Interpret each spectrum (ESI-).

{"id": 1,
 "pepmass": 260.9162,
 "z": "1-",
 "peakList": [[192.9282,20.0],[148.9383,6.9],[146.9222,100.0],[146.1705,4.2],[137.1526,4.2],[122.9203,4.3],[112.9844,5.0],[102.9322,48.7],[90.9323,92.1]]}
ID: Reads as inorganic or metal-containing ion. RT = 4.1 min

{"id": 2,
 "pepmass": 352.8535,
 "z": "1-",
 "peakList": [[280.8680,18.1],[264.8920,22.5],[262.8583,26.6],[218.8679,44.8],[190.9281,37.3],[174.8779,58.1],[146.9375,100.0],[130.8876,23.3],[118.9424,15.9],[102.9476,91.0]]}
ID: Reads as inorganic or metal-containing ion. RT = 4.1 min

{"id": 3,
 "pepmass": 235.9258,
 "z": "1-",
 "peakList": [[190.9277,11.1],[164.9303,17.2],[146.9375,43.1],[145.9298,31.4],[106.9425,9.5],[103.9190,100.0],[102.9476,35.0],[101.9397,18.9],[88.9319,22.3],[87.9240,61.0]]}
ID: Reads as inorganic or metal-containing ion. RT = 4.2 min

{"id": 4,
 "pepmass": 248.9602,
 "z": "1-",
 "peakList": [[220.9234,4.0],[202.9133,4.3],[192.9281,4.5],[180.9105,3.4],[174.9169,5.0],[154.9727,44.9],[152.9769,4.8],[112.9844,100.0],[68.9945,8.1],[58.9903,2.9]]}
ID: Reads as inorganic or metal-containing ion. RT = 4.4 min

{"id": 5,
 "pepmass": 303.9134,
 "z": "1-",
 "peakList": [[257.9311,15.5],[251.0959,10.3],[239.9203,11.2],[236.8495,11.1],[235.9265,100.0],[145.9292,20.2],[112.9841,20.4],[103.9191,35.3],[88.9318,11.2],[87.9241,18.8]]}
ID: Reads as inorganic or metal-containing ion. RT = 4.5 min

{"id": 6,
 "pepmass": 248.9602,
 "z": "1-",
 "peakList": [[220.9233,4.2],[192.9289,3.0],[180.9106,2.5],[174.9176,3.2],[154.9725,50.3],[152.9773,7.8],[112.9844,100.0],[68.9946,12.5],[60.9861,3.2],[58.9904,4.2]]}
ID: Reads as inorganic or metal-containing ion. RT = 4.7 min

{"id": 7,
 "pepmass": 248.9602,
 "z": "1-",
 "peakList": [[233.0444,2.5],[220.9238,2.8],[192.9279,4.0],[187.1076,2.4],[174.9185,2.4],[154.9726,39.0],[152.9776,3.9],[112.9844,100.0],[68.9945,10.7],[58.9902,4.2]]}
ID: Reads as inorganic or metal-containing ion. RT = 5.1 min

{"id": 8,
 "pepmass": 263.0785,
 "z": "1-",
 "peakList": [[263.0783,100.0,"precursor"],[245.0673,0.8],[220.0724,1.4],[177.0662,1.6],[152.0455,2.4],[137.0345,70.0],[125.0344,14.3,"C5H5N2O2- (C6H6N2O2 lost)"],[122.0239,1.6],[107.0363,3.3,"C4H3N4- (C7H8O4 lost)"],[82.0286,2.3]]}
ID: Tentative composition C11H11N4O4-. RT = 5.2 min

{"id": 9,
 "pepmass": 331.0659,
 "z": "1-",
 "peakList": [[271.2127,2.4],[263.0782,100.0,"C11H11N4O4- (CHNaO2 lost)"],[137.0343,28.2],[125.0344,7.0,"C5H5N2O2-"],[85.9455,2.5],[66.0924,2.3]]}
ID: Likely formula C11H12N4O4 ([M-H+HCOONa]-, ion C12H12N4NaO6-). This ion alone may not settle the call. RT = 5.2 min

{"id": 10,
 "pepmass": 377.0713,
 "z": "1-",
 "peakList": [[263.0786,35.2],[116.5159,5.9],[112.9844,100.0,"C2F3O2-"],[95.5682,5.9],[68.9944,42.3]]}
ID: Tentative composition C13H12F3N4O6-. This ion alone may not settle the call. RT = 5.2 min

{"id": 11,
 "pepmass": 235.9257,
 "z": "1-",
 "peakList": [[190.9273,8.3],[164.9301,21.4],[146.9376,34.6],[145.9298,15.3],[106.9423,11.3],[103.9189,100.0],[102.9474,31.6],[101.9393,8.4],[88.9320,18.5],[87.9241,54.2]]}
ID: Reads as inorganic or metal-containing ion. RT = 5.3 min

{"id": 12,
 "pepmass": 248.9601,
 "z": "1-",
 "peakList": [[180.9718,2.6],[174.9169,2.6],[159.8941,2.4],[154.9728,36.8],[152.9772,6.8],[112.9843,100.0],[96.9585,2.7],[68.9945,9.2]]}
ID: Reads as inorganic or metal-containing ion. RT = 5.4 min

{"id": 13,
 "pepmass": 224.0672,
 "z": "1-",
 "peakList": [[224.0671,100.0,"precursor"],[206.0557,1.4],[152.0454,74.5,"C6H6N3O2- (C3H4O2 lost)"],[138.0185,21.2,"C6H4NO3- (C3H6N2O lost)"],[137.0345,38.6],[122.0234,5.3,"C6H4NO2- (C3H6N2O2 lost)"],[107.0365,1.5],[106.0282,3.1],[86.0233,1.0],[71.0127,1.4]]}
ID: [M-H]- of C9H11N3O4, probably 2-hydroxy-N'-(4-nitrophenyl)propanehydrazide, CC(O)C(=O)NNc1ccc([N+](=O)[O-])cc1. Likely class: Benzene and substituted derivatives. RT = 5.5 min.
Chance of each structure for C9H11N3O4 [M-H]-: 2-hydroxy-N'-(4-nitrophenyl)propanehydrazide, CC(O)C(=O)NNc1ccc([N+](=O)[O-])cc1 0.72; other 0.28

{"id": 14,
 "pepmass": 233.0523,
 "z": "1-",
 "peakList": [[197.0751,100.0,"C9H13N2OS- (HCl lost)"],[154.0697,4.9,"C8H12NS- (CH2ClNO lost)"],[153.0520,7.7],[103.9006,3.2]]}
ID: Tentative composition C9H14ClN2OS-. This scan alone may not settle the call. RT = 5.7 min

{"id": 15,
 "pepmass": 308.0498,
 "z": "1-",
 "peakList": [[214.9519,6.3],[112.9843,100.0,"C2H2NaO4- (C8H9N3O3 lost)"],[101.0632,6.1],[68.9945,44.6]]}
ID: Tentative composition C10H11N3NaO7-. This ion alone may not settle the call. RT = 5.7 min

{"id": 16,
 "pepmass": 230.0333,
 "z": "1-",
 "peakList": [[194.0563,100.0,"C8H8N3O3- (HCl lost)"],[152.0453,12.3,"C6H6N3O2- (C2H3ClO lost)"],[151.0513,5.3,"C7H7N2O2- (CH2ClNO lost)"],[57.0762,4.3]]}
ID: Tentatively N'-(4-nitrophenyl)acetohydrazide, CC(=O)NNc1ccc([N+](=O)[O-])cc1 (C8H9N3O3, [M+Cl]-). Likely class: Benzene and substituted derivatives. RT = 5.8 min.
Chance of each structure for C8H9N3O3 [M+Cl]-: N'-(4-nitrophenyl)acetohydrazide, CC(=O)NNc1ccc([N+](=O)[O-])cc1 0.54; other 0.46

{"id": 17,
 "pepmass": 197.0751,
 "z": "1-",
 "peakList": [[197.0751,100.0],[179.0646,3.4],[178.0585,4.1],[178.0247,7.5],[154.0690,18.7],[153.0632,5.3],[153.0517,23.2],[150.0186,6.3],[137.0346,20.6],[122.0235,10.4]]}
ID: Precursor loses H2O to 179.0646, HNCO to 154.0690. Formula: undetermined. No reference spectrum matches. RT = 5.8 min

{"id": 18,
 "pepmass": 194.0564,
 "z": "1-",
 "peakList": [[194.0563,100.0,"precursor"],[178.0251,8.4,"C7H4N3O3- (CH4 lost)"],[176.0462,4.7,"C8H6N3O2- (H2O lost)"],[152.0455,43.8,"C6H6N3O2- (C2H2O lost)"],[151.0502,25.4,"C7H7N2O2- (HNCO lost)"],[150.0184,7.8,"C7H4NO3- (CH4N2 lost)"],[147.0559,2.5],[137.0344,22.6],[122.0236,13.1,"C6H4NO2- (C2H4N2O lost)"],[92.0254,2.6,"C4H2N3- (C4H6O3 lost)"]]}
ID: Tentatively N'-(4-nitrophenyl)acetohydrazide, CC(=O)NNc1ccc([N+](=O)[O-])cc1 or a related isomer (C8H9N3O3, [M-H]-). RT = 5.9 min.
Chance of each structure for C8H9N3O3 [M-H]-: N'-(4-nitrophenyl)acetohydrazide, CC(=O)NNc1ccc([N+](=O)[O-])cc1 0.33; other 0.67

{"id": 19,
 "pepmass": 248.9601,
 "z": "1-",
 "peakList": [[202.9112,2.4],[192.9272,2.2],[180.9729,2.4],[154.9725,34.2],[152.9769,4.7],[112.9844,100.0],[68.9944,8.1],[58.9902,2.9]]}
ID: Reads as inorganic or metal-containing ion. RT = 6.1 min

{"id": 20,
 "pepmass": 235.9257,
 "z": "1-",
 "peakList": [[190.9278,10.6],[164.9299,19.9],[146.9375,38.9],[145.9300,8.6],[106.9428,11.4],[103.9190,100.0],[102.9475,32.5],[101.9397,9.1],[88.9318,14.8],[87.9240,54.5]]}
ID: Reads as inorganic or metal-containing ion. RT = 6.1 min

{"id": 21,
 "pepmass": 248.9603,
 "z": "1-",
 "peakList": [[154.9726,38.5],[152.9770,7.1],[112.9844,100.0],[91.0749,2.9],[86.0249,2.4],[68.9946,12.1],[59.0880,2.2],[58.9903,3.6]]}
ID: Reads as inorganic or metal-containing ion. RT = 6.6 min

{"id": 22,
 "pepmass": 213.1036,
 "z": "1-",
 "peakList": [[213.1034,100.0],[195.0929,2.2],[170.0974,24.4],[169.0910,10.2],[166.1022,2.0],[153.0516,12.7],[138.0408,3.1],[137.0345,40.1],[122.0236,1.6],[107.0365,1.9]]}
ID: Precursor loses HNCO to 170.0974. Formula: undetermined. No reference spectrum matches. RT = 6.8 min

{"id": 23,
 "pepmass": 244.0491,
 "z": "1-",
 "peakList": [[208.0720,100.0,"C9H10N3O3- (HCl lost)"],[166.6336,6.1],[165.0657,13.7,"C8H9N2O2- (CH2ClNO lost)"],[137.0343,7.3],[123.2149,6.3],[110.4234,5.6]]}
ID: Tentative composition C9H11ClN3O3-. RT = 7.0 min.
Chance of each structure for C9H11N3O3 [M+Cl]-: N'-(4-nitrophenyl)propanehydrazide, CCC(=O)NNc1ccc([N+](=O)[O-])cc1 0.39; 2-(ethylamino)-5-nitrobenzamide, CCNc1ccc([N+](=O)[O-])cc1C(N)=O 0.04; other 0.57

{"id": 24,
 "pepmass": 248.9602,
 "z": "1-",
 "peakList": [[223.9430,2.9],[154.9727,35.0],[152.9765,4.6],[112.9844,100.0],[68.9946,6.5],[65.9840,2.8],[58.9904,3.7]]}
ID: Reads as inorganic or metal-containing ion. RT = 7.2 min

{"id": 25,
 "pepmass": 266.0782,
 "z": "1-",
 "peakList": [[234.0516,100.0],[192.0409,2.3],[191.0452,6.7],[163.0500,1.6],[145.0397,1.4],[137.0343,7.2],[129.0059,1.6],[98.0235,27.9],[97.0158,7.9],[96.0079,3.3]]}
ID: Precursor loses CH4O to 234.0516. Ranked ion formulas (unconfirmed): C11H12N3O5- (52% of fragment height). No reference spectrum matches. RT = 7.3 min

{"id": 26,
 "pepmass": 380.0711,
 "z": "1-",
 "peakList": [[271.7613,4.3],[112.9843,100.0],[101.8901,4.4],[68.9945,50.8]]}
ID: Reads as inorganic or metal-containing ion. RT = 7.3 min

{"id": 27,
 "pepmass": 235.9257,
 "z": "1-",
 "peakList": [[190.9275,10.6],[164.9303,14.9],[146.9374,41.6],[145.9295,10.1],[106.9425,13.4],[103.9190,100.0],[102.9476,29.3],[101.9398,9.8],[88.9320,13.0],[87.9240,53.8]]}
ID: Reads as inorganic or metal-containing ion. RT = 7.3 min

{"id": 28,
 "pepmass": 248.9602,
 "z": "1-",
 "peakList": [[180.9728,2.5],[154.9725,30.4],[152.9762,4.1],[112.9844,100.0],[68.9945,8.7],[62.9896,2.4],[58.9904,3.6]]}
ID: Reads as inorganic or metal-containing ion. RT = 7.7 min

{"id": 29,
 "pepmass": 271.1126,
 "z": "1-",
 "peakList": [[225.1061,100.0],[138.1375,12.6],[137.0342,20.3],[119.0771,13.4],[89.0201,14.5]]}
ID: Precursor loses CH2O2 to 225.1061. Ranked ion formulas (unconfirmed): C12H19N2O3S- (54% of fragment height). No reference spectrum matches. RT = 8.1 min

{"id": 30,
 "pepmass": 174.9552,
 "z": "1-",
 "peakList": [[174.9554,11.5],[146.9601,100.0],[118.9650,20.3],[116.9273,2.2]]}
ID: Probably not a sample metabolite as such: calcium adduct ion, CaC3H3O6-. RT = 8.2 min

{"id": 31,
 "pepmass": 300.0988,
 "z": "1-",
 "peakList": [[300.0988,100.0,"precursor"],[257.0920,7.1,"C14H13N2O3- (HNCO lost)"],[178.0247,1.7,"C7H4N3O3- (C8H10O lost)"],[152.0455,17.4,"C6H6N3O2- (C9H8O2 lost)"],[150.0421,4.2,"C7H6N2O2-•"],[150.0187,2.3,"C7H4NO3- (C8H10N2O lost)"],[147.0439,14.4,"C9H7O2- (C6H7N3O2 lost)"],[137.0345,19.0],[122.0237,1.9,"C6H4NO2- (C9H10N2O2 lost)"],[119.0488,2.5,"C6H5N3-•"]]}
ID: Tentative composition C15H14N3O4-. RT = 8.5 min

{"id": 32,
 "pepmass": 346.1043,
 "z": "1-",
 "peakList": [[300.0981,100.0,"C15H14N3O4- (CH2O2 lost)"],[200.1279,6.9],[152.0452,7.9,"C6H6N3O2- (C10H10O4 lost)"],[133.8756,12.4],[67.8975,6.8],[58.9452,6.4]]}
ID: Tentative composition C16H16N3O6-. RT = 8.5 min

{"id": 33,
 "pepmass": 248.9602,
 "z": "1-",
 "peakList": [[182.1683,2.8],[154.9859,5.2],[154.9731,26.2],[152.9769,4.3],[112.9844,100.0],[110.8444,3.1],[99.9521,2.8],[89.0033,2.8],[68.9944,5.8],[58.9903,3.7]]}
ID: Reads as inorganic or metal-containing ion. RT = 8.6 min

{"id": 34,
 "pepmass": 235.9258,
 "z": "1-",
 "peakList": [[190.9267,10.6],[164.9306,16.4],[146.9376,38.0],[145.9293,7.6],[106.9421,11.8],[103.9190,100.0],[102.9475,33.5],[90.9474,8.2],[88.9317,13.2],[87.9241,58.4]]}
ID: Reads as inorganic or metal-containing ion. RT = 8.7 min

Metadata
Organism or sample type: Homo sapiens
Instrument: Thermo Q Exactive HF hybrid Orbitrap
This injection: method: reversed phase C18, negative mode, targeted PRM, derivatized SCFA; time: infancy; material: stool; clinical group: no peanut allergy; treatment: control_infant; chromatography: Reversed phase; Acquity BEH C18 (150 x 2mm, 1.7um)
Data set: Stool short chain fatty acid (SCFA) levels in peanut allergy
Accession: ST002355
